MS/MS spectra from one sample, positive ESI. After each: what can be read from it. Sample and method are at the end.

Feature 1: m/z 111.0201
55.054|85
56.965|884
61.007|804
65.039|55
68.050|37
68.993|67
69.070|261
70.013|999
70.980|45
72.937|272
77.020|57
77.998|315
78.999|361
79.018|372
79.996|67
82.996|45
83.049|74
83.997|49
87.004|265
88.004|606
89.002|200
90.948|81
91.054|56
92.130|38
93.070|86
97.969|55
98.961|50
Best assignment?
Unassigned. Observed at 8.1 min.

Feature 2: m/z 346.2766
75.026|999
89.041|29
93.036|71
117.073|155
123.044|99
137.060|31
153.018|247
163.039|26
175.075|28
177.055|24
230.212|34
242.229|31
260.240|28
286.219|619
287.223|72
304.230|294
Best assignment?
Neutral losses: C3H6 to 304.230. Tentative formulas, best first: C19H40NO2S+ (69% of fragment height). Top candidate: [M+H]+ of C19H39NO2S. Under C19H40NO2S+: assigned ions: 304.230 C16H34NO2S+, 286.219 C16H32NOS+, 117.073 C6H13S+, 93.036 C3H9OS+, 75.026 C3H7S+. Observed at 8.2 min.

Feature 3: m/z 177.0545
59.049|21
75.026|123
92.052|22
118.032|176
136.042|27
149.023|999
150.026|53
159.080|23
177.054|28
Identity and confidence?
Likely Monoethyl phthalate, CCOC(=O)c1ccccc1C(=O)O or a close isomer (C10H10O4, [M+H-H2O]+). Observed at 7.9 min.
Structure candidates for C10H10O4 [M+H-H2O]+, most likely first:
- Monoethyl phthalate, CCOC(=O)c1ccccc1C(=O)O 19%
- not listed 81%
Peak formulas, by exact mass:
- 149.023: C8H5O3+
- 177.054: precursor

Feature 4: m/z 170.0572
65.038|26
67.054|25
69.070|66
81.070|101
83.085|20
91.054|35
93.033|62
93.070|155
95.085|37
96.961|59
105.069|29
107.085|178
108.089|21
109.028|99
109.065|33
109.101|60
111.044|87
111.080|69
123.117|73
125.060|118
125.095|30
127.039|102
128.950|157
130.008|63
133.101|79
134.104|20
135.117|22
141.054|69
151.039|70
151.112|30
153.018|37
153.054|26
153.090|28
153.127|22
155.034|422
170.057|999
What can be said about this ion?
By mass alone: 153.054 C8H9O3+, 127.039 C6H7O3+, 125.060 C7H9O2+, 111.044 C6H7O2+, 109.065 C7H9O+, 109.028 C6H5O2+, 105.069 C8H9+, 93.070 C7H9+, 93.033 C6H5O+, 91.054 C7H7+, 67.054 C5H7+, 65.038 C5H5+. Observed at 8.3 min.

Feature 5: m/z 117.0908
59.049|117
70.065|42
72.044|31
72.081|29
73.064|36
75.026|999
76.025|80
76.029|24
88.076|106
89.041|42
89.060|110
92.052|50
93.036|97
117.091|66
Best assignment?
Ion formula C6H13O2+; adduct and structure open. This scan alone may not settle the call. Much of the strong signal is not assigned to this ion. Observed at 8.0 min.

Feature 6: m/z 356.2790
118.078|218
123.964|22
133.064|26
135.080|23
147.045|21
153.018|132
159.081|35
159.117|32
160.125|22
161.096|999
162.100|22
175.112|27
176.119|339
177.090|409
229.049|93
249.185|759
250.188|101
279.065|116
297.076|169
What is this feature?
[M+NH4]+ of C20H34O4; best candidate, uncertain: 1,4-bis(2-tert-butylperoxypropan-2-yl)benzene, CC(C)(C)OOC(C)(C)c1ccc(C(C)(C)OOC(C)(C)C)cc1. Observed at 8.0 min.
Structure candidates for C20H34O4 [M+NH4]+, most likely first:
- 1,4-bis(2-tert-butylperoxypropan-2-yl)benzene, CC(C)(C)OOC(C)(C)c1ccc(C(C)(C)OOC(C)(C)C)cc1 56%
- not listed 44%
Peak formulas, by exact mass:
- 118.078: C9H10+•
- 161.096: C11H13O+
- 176.119: C12H16O+•
- 177.090: C11H13O2+

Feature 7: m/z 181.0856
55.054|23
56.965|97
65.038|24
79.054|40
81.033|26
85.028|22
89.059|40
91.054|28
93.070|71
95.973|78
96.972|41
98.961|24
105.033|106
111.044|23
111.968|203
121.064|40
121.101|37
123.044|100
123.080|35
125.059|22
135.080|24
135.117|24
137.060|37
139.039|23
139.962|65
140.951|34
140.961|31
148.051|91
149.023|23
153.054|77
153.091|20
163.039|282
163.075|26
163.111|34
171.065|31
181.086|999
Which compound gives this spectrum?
Ion formula C10H13O3+; adduct and structure open. Possibly formed in the source. Observed at 7.9 min.

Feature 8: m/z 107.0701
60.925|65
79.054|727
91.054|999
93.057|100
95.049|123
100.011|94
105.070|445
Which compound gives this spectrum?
Ion formula C4H11O3+; adduct and structure open. This scan alone may not settle the call. Observed at 7.9 min.

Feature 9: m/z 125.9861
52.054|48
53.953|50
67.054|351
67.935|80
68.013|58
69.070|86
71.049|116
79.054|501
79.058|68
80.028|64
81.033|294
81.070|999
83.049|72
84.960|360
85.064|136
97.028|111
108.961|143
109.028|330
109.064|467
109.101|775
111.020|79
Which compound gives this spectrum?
Not annotated. Observed at 7.8 min.

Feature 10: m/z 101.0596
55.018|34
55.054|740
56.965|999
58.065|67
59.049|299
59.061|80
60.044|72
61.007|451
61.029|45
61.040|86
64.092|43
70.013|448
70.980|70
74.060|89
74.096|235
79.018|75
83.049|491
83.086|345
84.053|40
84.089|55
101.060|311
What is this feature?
Ion formula C5H9O2+; adduct and structure open. Possibly formed in the source. Observed at 8.2 min.

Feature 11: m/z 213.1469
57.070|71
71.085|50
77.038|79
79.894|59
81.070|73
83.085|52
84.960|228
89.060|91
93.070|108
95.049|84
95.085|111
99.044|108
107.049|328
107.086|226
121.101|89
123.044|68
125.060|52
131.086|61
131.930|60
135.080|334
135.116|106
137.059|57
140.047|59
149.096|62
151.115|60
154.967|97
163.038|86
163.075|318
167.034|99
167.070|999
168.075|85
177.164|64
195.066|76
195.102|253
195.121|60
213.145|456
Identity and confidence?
Tentative composition C10H22NaO3+. Another ion of the same compound would help confirm this. Much of the strong signal is not assigned to this ion. Observed at 8.2 min.

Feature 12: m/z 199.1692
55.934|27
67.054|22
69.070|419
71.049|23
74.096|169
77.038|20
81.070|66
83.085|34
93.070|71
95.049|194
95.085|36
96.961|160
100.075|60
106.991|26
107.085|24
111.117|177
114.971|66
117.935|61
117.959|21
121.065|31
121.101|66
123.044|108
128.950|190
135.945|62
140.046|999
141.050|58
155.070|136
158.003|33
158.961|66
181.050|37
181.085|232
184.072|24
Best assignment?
Likely formula C12H22O2 ([M+H]+, ion C12H23O2+). Much of the strong signal is not assigned to this ion. Observed at 8.1 min.

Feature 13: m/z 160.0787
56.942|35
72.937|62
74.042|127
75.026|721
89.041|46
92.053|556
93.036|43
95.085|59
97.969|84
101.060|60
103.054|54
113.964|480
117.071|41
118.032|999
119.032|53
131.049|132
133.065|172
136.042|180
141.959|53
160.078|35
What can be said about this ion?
Neutral losses: C3H6 to 118.032. By mass alone: 95.085 C7H11+. Tentative formulas, best first: C7H14NOS+ (43% of fragment height). Observed at 7.9 min.

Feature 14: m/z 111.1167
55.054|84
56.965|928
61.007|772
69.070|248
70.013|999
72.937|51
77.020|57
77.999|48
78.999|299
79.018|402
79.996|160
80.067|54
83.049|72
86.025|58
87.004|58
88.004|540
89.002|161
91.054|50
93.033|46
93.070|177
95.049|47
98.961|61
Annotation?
Tentative composition C8H15+. Possibly formed in the source. Much of the strong signal is not assigned to this ion. Observed at 8.1 min.

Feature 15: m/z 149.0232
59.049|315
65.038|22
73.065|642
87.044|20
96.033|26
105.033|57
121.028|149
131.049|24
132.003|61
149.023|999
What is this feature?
Tentative composition C8H5O3+. This spectrum alone may not be enough to confirm it. Observed at 8.2 min.

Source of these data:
Organisms in the study include: Aspergillaceae sp., Meruliaceae sp.
MS platform: Q Exactive Plus
Run details: extract: 50/50 methanol/water; material: unwetted wood shavings
Study: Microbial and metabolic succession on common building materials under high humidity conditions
